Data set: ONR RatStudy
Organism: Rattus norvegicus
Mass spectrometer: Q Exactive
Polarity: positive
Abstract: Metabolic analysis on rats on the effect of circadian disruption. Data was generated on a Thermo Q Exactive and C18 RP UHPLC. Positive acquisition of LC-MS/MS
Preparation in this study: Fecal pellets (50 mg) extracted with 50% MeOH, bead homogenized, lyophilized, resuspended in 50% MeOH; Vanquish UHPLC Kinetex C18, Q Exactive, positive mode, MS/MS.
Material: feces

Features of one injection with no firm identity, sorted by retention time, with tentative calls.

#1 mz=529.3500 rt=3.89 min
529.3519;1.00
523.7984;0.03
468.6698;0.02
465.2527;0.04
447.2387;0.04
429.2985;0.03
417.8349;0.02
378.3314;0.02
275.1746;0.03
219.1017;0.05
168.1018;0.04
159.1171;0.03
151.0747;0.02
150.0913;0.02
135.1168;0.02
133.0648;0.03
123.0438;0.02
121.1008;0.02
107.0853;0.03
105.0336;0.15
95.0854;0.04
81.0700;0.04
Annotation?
Ion formula probably C32H49O6+. This scan alone may not settle the call. (p = 0.69).
Annotated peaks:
- 529.3519: precursor
- 429.2985: C27H41O4+ (C5H8O2 lost)
- 219.1017: C13H15O3+
- 159.1171: C12H15+
- 151.0747: C9H11O2+
- 135.1168: C10H15+
- 133.0648: C9H9O+
- 123.0438: C7H7O2+
- 121.1008: C9H13+
- 107.0853: C8H11+
- 105.0336: C7H5O+
- 95.0854: C7H11+
- 81.0700: C6H9+

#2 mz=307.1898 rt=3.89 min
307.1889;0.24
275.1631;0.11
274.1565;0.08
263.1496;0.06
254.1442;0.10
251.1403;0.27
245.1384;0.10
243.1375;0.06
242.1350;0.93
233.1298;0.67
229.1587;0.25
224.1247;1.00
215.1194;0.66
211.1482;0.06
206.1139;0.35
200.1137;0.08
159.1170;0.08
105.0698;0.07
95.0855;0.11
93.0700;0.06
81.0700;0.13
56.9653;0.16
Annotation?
Composition C18H27O4+; not identified further. This scan alone may not settle the call. Much of the strong signal is not assigned to this ion.

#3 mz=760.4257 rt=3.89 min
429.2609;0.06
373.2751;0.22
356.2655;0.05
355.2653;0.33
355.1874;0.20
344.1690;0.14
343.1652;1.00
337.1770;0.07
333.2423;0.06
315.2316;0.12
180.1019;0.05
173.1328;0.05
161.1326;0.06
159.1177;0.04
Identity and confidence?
Low-mass fragments fit 173.1328 C13H17+, 161.1326 C12H17+.
